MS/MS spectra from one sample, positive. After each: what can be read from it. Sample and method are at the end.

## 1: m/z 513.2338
{"Mz": [147.0442, 119.0495, 247.1695, 265.1801, 351.1078, 85.0291, 127.0392, 91.0548, 69.0343, 109.0288, 81.0342, 165.1275, 97.0291, 95.0498, 87.0083, 99.0446, 83.0498, 159.0288, 163.1117, 107.0497, 107.0859, 205.1596, 135.0808, 55.0552, 145.1017, 147.1168, 53.0395, 145.0497], "relInt": [100, 23, 14, 12, 11, 10, 10, 10, 9, 9, 8, 8, 5, 4, 4, 3, 3, 3, 3, 2, 2, 2, 2, 2, 2, 2, 2, 2], "assignment": ["C9H7O2+", "C8H7O+", "C16H23O2+", "C16H25O3+", "C17H19O8+", "C4H5O2+", "C6H7O3+", "C7H7+", "C4H5O+", "C6H5O2+", "C5H5O+", "C11H17O+", "C5H5O2+", "", "", "", "", "", "", "", "", "", "", "", "", "", "", ""]}
Call: Ion formula probably C25H37O11+. Confidence 0.57. Energy setting: 27.5.

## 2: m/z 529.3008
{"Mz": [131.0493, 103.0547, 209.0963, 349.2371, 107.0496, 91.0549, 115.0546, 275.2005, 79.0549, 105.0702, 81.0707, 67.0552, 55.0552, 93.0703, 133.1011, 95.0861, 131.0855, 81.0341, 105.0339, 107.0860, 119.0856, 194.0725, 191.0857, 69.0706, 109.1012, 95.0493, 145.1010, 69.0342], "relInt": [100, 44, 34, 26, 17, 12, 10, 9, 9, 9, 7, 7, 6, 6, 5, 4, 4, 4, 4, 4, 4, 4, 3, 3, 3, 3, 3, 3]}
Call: Fragments with one fitting formula: 133.1011 C10H13+, 115.0546 C9H7+, 107.0496 C7H7O+, 105.0702 C8H9+, 103.0547 C8H7+, 93.0703 C7H9+, 91.0549 C7H7+, 79.0549 C6H7+. Formula: undetermined. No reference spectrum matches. Energy setting: 27.5.

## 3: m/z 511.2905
{"Mz": [81.0706, 81.0342, 67.0551, 93.0704, 79.0549, 91.0548, 69.0343, 105.0703, 275.2007, 97.0289, 413.2179, 349.2370, 119.0857, 95.0861, 133.1016, 511.2912, 107.0859, 127.0391, 131.0857, 55.0551, 173.0451, 85.0290, 57.0344, 159.1172, 117.0700, 53.0395, 83.0498, 109.1017], "relInt": [100, 80, 74, 62, 59, 58, 53, 49, 49, 48, 45, 41, 40, 39, 37, 32, 32, 30, 29, 29, 27, 26, 25, 24, 22, 20, 20, 19], "assignment": ["C6H9+", "C5H5O+", "C5H7+", "C7H9+", "C6H7+", "C7H7+", "C4H5O+", "C8H9+", "C18H27O2+", "C5H5O2+", "C21H33O8+ (loss of C6H10O)", "", "C9H11+", "C7H11+", "C10H13+", "C27H43O9+ precursor", "C8H11+", "C6H7O3+", "C10H11+", "C4H7+", "C7H9O5+", "C4H5O2+", "C3H5O+", "C12H15+", "C9H9+", "C4H5+", "C5H7O+", "C8H13+"]}
Call: Ion formula probably C27H43O9+. Confidence 0.81. Energy setting: 27.5.

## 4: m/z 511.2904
{"Mz": [255.1016, 275.2006, 105.0703, 91.0548, 133.1013, 79.0549, 119.0859, 349.2372, 67.0550, 81.0706, 256.1091, 93.0705, 85.0291, 107.0858, 97.0289, 61.0293, 147.1169, 241.0860, 95.0862, 149.0960, 269.0818, 55.0551, 479.1869, 131.0857, 117.0703, 121.1014, 91.0396, 212.0828], "relInt": [100, 93, 46, 37, 36, 35, 35, 34, 31, 30, 28, 27, 26, 25, 25, 25, 22, 21, 20, 20, 18, 17, 17, 16, 15, 15, 15, 14], "assignment": ["C16H15O3+", "C18H27O2+", "C8H9+", "C7H7+", "C10H13+", "C6H7+", "C9H11+", "", "C5H7+", "C6H9+", "", "C7H9+", "C4H5O2+", "C8H11+", "C5H5O2+", "C2H5O2+", "C11H15+", "C15H13O3+", "C7H11+", "C10H13O+", "C16H13O4+", "C4H7+", "", "C10H11+", "C9H9+", "C9H13+", "C3H7O3+", ""]}
Call: Ion formula probably C27H43O9+. Confidence 0.81. Energy setting: 27.5.

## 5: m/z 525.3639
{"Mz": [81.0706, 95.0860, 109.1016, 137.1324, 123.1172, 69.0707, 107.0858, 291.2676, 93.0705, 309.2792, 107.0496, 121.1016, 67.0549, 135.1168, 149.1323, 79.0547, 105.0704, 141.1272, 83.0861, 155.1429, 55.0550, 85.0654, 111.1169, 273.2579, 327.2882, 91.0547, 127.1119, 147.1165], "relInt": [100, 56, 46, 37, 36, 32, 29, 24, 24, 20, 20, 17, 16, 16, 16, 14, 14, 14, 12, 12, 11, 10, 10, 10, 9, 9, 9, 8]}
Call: Candidate ion formulas, none certain: C26H53O10+, score 0.57. The first would be C26H52O10 as [M+H]+. Under C26H53O10+: fragment formulas: 273.2579 C20H33+, 155.1429 C10H19O+, 149.1323 C11H17+, 147.1165 C11H15+, 141.1272 C9H17O+, 137.1324 C10H17+, 135.1168 C10H15+, 127.1119 C8H15O+, 123.1172 C9H15+, 121.1016 C9H13+, 111.1169 C8H15+, 109.1016 C8H13+, 107.0858 C8H11+, 107.0496 C7H7O+, 105.0704 C8H9+, 95.0860 C7H11+, 93.0705 C7H9+, 91.0547 C7H7+, 85.0654 C5H9O+, 83.0861 C6H11+, 81.0706 C6H9+, 79.0547 C6H7+, 69.0707 C5H9+, 67.0549 C5H7+, 55.0550 C4H7+. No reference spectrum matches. Energy setting: 27.5.

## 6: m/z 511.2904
{"Mz": [91.0548, 349.2375, 105.0703, 81.0706, 119.0858, 93.0705, 79.0549, 159.1170, 145.1013, 131.0856, 67.0551, 275.2007, 95.0861, 117.0702, 257.1901, 57.0344, 97.0290, 133.1012, 85.0290, 107.0859, 69.0344, 147.1170, 81.0342, 61.0292, 107.0496, 143.0857, 157.1013, 173.1329], "relInt": [100, 92, 87, 71, 68, 63, 62, 57, 57, 54, 52, 51, 48, 46, 42, 40, 37, 37, 37, 37, 34, 29, 29, 27, 26, 24, 24, 24], "assignment": ["C7H7+", "C21H33O4+", "C8H9+", "C6H9+", "C9H11+", "C7H9+", "C6H7+", "C12H15+", "C11H13+", "C10H11+", "C5H7+", "C18H27O2+", "C7H11+", "C9H9+", "C18H25O+", "C3H5O+", "C5H5O2+", "C10H13+", "C4H5O2+", "C8H11+", "C4H5O+", "C11H15+", "C5H5O+", "C2H5O2+", "C7H7O+", "C11H11+", "C12H13+", "C13H17+"]}
Call: Ion formula probably C27H43O9+. Confidence 0.81. Energy setting: 27.5.

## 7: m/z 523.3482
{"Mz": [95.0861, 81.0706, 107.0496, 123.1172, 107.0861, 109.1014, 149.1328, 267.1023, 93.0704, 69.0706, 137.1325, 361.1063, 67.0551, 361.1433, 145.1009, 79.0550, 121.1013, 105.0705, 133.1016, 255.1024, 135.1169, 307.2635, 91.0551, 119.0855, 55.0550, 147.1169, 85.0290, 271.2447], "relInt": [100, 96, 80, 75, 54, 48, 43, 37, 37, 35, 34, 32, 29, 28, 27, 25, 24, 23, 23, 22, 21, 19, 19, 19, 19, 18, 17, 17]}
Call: Candidate ion formulas, none certain: C26H51O10+, score 0.74. The first would be C26H50O10 as [M+H]+. Under C26H51O10+: fragments: 255.1024 C16H15O3+, 149.1328 C11H17+, 147.1169 C11H15+, 145.1009 C11H13+, 137.1325 C10H17+, 135.1169 C10H15+, 133.1016 C10H13+, 123.1172 C9H15+, 121.1013 C9H13+, 119.0855 C9H11+, 109.1014 C8H13+, 107.0861 C8H11+, 107.0496 C7H7O+, 105.0705 C8H9+, 95.0861 C7H11+, 93.0704 C7H9+, 91.0551 C7H7+, 85.0290 C4H5O2+, 81.0706 C6H9+, 79.0550 C6H7+, 69.0706 C5H9+, 67.0551 C5H7+, 55.0550 C4H7+. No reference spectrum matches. Energy setting: 27.5.

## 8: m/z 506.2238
{"Mz": [137.0598, 122.0366, 94.0420], "relInt": [100, 6, 2], "assignment": ["C8H9O2+", "", ""]}
Call: Ion formula probably C22H36NO12+. Confidence 0.53. Energy setting: 27.5.

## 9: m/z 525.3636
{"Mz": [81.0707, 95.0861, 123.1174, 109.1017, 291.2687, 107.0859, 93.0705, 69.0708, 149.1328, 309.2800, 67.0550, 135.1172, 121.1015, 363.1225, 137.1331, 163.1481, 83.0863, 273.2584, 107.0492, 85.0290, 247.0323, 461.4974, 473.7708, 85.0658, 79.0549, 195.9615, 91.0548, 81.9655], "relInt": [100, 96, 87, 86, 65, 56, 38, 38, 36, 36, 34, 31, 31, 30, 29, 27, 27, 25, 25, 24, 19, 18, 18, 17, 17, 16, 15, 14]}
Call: Fragments with one fitting formula: 149.1328 C11H17+, 137.1331 C10H17+, 135.1172 C10H15+, 123.1174 C9H15+, 121.1015 C9H13+, 109.1017 C8H13+, 107.0859 C8H11+, 107.0492 C7H7O+, 95.0861 C7H11+, 93.0705 C7H9+, 91.0548 C7H7+, 85.0290 C4H5O2+, 83.0863 C6H11+, 79.0549 C6H7+. Commonly read as 91.0548 (benzyl or tropylium), though other structures fit. Formula: undetermined. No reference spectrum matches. Energy setting: 27.5.

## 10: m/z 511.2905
{"Mz": [275.2007, 105.0703, 81.0706, 91.0548, 133.1013, 119.0858, 61.0293, 349.2370, 93.0704, 67.0551, 79.0549, 85.0291, 95.0861, 241.0862, 69.0707, 131.0854, 145.1014, 81.0341, 97.0291, 97.0652, 147.1169, 179.1436, 107.0497, 117.0702, 69.0343, 107.0860, 479.1463, 91.0397], "relInt": [100, 65, 52, 45, 43, 41, 38, 38, 35, 35, 32, 29, 29, 28, 27, 25, 24, 24, 21, 19, 16, 16, 15, 15, 15, 15, 14, 14], "assignment": ["C18H27O2+", "C8H9+", "C6H9+", "C7H7+", "C10H13+", "C9H11+", "C2H5O2+", "", "C7H9+", "C5H7+", "C6H7+", "C4H5O2+", "C7H11+", "C15H13O3+", "C5H9+", "C10H11+", "C11H13+", "C5H5O+", "C5H5O2+", "C6H9O+", "C11H15+", "C12H19O+", "C7H7O+", "C9H9+", "C4H5O+", "C8H11+", "", "C3H7O3+"]}
Call: Ion formula probably C27H43O9+. Confidence 0.81. Energy setting: 27.5.

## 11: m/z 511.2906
{"Mz": [81.0706, 67.0551, 91.0548, 275.2006, 81.0343, 349.2375, 79.0549, 105.0704, 93.0705, 95.0861, 119.0860, 133.1014, 69.0344, 85.0291, 131.0859, 97.0290, 107.0862, 511.2917, 57.0345, 127.0393, 55.0552, 145.1011, 83.0499, 121.1016, 147.1171, 159.1170, 69.0708, 413.2176], "relInt": [100, 79, 64, 64, 63, 60, 59, 58, 57, 50, 47, 44, 38, 37, 36, 33, 33, 30, 30, 29, 29, 28, 25, 25, 25, 25, 23, 23], "assignment": ["C6H9+", "C5H7+", "C7H7+", "C18H27O2+", "C5H5O+", "C21H33O4+", "C6H7+", "C8H9+", "C7H9+", "C7H11+", "C9H11+", "C10H13+", "C4H5O+", "C4H5O2+", "C10H11+", "C5H5O2+", "C8H11+", "C27H43O9+ precursor", "C3H5O+", "C6H7O3+", "C4H7+", "C11H13+", "C5H7O+", "C9H13+", "C11H15+", "C12H15+", "C5H9+", "C21H33O8+ (loss of C6H10O)"]}
Call: Ion formula probably C27H43O9+. Confidence 0.81. Energy setting: 27.5.

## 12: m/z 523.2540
{"Mz": [95.0861, 361.1069, 346.0836, 67.0551, 257.1901, 107.0496, 85.0291, 127.0392, 93.0704, 81.0342, 69.0343, 109.0289, 55.0551, 523.2486, 97.0289, 131.0491, 87.0085, 91.0548, 159.0291, 105.0703, 81.0705, 105.0187, 119.0858, 137.0599, 99.0446], "relInt": [100, 53, 53, 23, 9, 8, 8, 7, 6, 6, 6, 6, 5, 5, 4, 3, 3, 3, 3, 2, 2, 2, 2, 2, 2], "assignment": ["C7H11+", "", "", "C5H7+", "C18H25O+", "C7H7O+", "C4H5O2+", "C6H7O3+", "C7H9+", "C5H5O+", "C4H5O+", "C6H5O2+", "C4H7+", "", "C5H5O2+", "", "", "", "", "", "", "", "", "", ""]}
Call: Ion formula probably C27H39O10+. Confidence 0.78. Energy setting: 27.5.

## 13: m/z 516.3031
{"Mz": [86.0971, 173.1286, 270.1448, 116.0709, 70.0659, 83.0862, 157.1589, 201.1236, 383.2287, 72.0816, 60.0452, 288.1555, 69.0707, 85.0291, 55.0552, 87.0560, 120.0811, 128.1070, 57.0707, 107.0496, 355.2342, 97.1015, 183.1128, 84.0814, 145.0498, 69.0342, 373.2448, 97.0290], "relInt": [100, 88, 47, 47, 38, 35, 33, 31, 25, 23, 22, 19, 17, 16, 14, 11, 11, 10, 9, 8, 8, 7, 6, 5, 5, 4, 4, 4], "assignment": ["C5H12N+", "C8H17N2O2+", "C12H20N3O4+", "C5H10NO2+", "C4H8N+", "C6H11+", "C10H21O+", "C9H17N2O3+", "", "C4H10N+", "C2H6NO+", "C12H22N3O5+", "C5H9+", "C4H5O2+", "C4H7+", "C3H7N2O+", "C8H10N+", "C7H14NO+", "C4H9+", "C7H7O+", "", "C7H13+", "C9H15N2O2+", "C5H10N+", "C6H9O4+", "C4H5O+", "C17H33N4O5+", "C5H5O2+"]}
Call: Ion C23H42N5O8+, likely [M+H]+ of C23H41N5O8; structure open. Confidence 0.74. Energy setting: 27.5.
Chance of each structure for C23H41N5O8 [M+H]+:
- CC(C)CC(NC(=O)C(N)CO)C(=O)NC(CO)C(=O)NC(CC(C)C)C(=O)N1CCCC1C(=O)O (0.09)
- CC(C)CC(N)C(=O)NC(CO)C(=O)NC(CO)C(=O)NC(CC(C)C)C(=O)N1CCCC1C(=O)O (in silico) (0.03)
- something else (0.88)

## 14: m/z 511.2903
{"Mz": [219.1743, 91.0548, 275.2004, 79.0549, 349.2365, 93.0704, 67.0551, 105.0704, 81.0706, 131.0856, 61.0293, 85.0290, 119.0857, 255.0661, 97.0288, 95.0861, 483.1409, 57.0344, 133.1011, 91.0395, 117.0702, 107.0859, 73.0292, 145.1013, 121.1016, 127.0391, 69.0342, 227.0707], "relInt": [100, 24, 21, 19, 18, 18, 17, 16, 16, 16, 15, 15, 15, 14, 13, 12, 12, 11, 10, 10, 10, 10, 9, 8, 8, 7, 7, 7], "assignment": ["C15H23O+", "C7H7+", "", "C6H7+", "", "C7H9+", "C5H7+", "C8H9+", "C6H9+", "C10H11+", "C2H5O2+", "C4H5O2+", "C9H11+", "C15H11O4+", "C5H5O2+", "C7H11+", "", "C3H5O+", "C10H13+", "C3H7O3+", "C9H9+", "C8H11+", "C3H5O2+", "C11H13+", "C9H13+", "C6H7O3+", "C4H5O+", "C14H11O3+"]}
Call: Ion formula probably C27H43O9+. Confidence 0.78. Energy setting: 27.5.

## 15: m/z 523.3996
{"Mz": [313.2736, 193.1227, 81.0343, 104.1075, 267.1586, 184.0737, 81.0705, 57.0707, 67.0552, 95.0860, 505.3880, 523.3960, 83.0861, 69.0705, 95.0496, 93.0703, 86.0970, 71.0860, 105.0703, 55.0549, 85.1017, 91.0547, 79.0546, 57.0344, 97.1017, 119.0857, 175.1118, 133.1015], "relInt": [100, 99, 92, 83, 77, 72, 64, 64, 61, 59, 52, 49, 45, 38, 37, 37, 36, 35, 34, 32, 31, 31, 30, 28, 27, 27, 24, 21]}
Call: Fragments with one fitting formula: 133.1015 C10H13+, 119.0857 C9H11+, 105.0703 C8H9+, 104.1075 C5H14NO+, 97.1017 C7H13+, 95.0860 C7H11+, 95.0496 C6H7O+, 93.0703 C7H9+, 91.0547 C7H7+, 86.0970 C5H12N+, 85.1017 C6H13+, 83.0861 C6H11+, 81.0705 C6H9+, 81.0343 C5H5O+, 79.0546 C6H7+, 71.0860 C5H11+, 69.0705 C5H9+, 55.0549 C4H7+. Commonly read as 104.1075 (choline), 91.0547 (benzyl or tropylium), though other structures fit. Formula: undetermined. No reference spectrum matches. Energy setting: 27.5.

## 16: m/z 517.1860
{"Mz": [137.0598, 291.1015, 161.0598, 231.0806, 323.1277, 199.0754, 203.0856, 259.0754, 122.0365, 248.0832, 263.1068, 177.0548, 202.0778, 145.0284, 276.0783, 260.0831, 94.0419, 220.0882, 292.1087, 105.0704, 232.0880, 117.0337, 277.0863, 219.0804, 91.0548, 247.0757, 133.0650, 109.0652], "relInt": [100, 45, 28, 18, 18, 17, 13, 12, 11, 10, 9, 9, 8, 7, 7, 7, 6, 5, 5, 5, 5, 4, 4, 4, 3, 3, 3, 3], "assignment": ["C8H9O2+", "C19H15O3+", "C10H9O2+", "C17H11O+", "", "C13H11O2+", "C16H11+", "C18H11O2+", "C7H6O2+•", "", "C18H15O2+", "C10H9O3+", "", "C9H5O2+", "", "", "", "", "", "C8H9+", "", "C8H5O+", "", "", "", "", "", ""]}
Call: Ion C30H29O8+, likely [M+H]+ of C30H28O8; structure open. Confidence 0.75. Energy setting: 27.5.

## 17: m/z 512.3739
{"Mz": [512.3742, 83.0498, 58.0660, 283.2632, 256.2635, 435.3257, 453.3365, 95.0861, 123.0806, 55.0551, 57.0708, 100.0762, 88.0763, 81.0705, 102.0918, 109.1016, 70.0659, 119.0858, 93.0704, 107.0859, 121.1015, 67.0550, 149.0961, 159.1168, 105.0703, 69.0707, 71.0863, 145.1012], "relInt": [100, 43, 28, 18, 15, 11, 9, 9, 8, 7, 7, 7, 6, 5, 5, 5, 5, 5, 5, 4, 4, 4, 4, 4, 4, 4, 4, 3], "assignment": ["C32H50NO4+ precursor", "C5H7O+", "", "C18H35O2+", "C16H34NO+", "C30H43O2+ (loss of C2H7NO2)", "C30H45O3+ (loss of C2H5NO)", "C7H11+", "C8H11O+", "C4H7+", "C4H9+", "", "", "C6H9+", "", "C8H13+", "", "C9H11+", "C7H9+", "C8H11+", "C9H13+", "C5H7+", "C10H13O+", "C12H15+", "C8H9+", "C5H9+", "C5H11+", "C11H13+"]}
Call: Ion formula probably C32H50NO4+. Confidence 0.78. Energy setting: 27.5.

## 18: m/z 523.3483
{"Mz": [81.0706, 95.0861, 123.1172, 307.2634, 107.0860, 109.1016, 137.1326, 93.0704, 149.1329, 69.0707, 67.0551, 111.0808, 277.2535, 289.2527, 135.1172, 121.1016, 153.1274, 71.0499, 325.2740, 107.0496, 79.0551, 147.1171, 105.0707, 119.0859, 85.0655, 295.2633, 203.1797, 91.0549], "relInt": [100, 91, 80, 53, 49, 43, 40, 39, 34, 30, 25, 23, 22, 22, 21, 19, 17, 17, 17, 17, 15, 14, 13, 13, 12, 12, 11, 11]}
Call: Candidate ion formulas, none certain: C26H51O10+, score 0.58. The first would be C26H50O10 as [M+H]+. Under C26H51O10+: fragments: 325.2740 C20H37O3+, 295.2633 C19H35O2+, 277.2535 C19H33O+, 203.1797 C15H23+, 153.1274 C10H17O+, 149.1329 C11H17+, 147.1171 C11H15+, 137.1326 C10H17+, 135.1172 C10H15+, 123.1172 C9H15+, 121.1016 C9H13+, 119.0859 C9H11+, 111.0808 C7H11O+, 109.1016 C8H13+, 107.0860 C8H11+, 107.0496 C7H7O+, 105.0707 C8H9+, 95.0861 C7H11+, 93.0704 C7H9+, 91.0549 C7H7+, 85.0655 C5H9O+, 81.0706 C6H9+, 79.0551 C6H7+, 71.0499 C4H7O+, 69.0707 C5H9+, 67.0551 C5H7+. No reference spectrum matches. Energy setting: 27.5.

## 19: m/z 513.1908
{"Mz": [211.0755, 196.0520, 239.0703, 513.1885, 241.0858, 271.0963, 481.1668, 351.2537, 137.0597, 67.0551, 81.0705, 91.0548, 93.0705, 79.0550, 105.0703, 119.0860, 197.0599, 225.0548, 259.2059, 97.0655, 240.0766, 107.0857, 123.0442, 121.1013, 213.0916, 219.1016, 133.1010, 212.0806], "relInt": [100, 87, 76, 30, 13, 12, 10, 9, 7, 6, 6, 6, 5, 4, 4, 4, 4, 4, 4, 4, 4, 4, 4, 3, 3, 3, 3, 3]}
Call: Mass differences fit CH4O to 481.1668. Fragments with one fitting formula: 93.0705 C7H9+, 91.0548 C7H7+, 81.0705 C6H9+. Formula: undetermined. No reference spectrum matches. Energy setting: 27.5.

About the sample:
Study organism: Bletilla striata
MS platform: Q Exactive
Data set: Reference metabolome of Bletilla striata, several tissues, redundant spectra removed
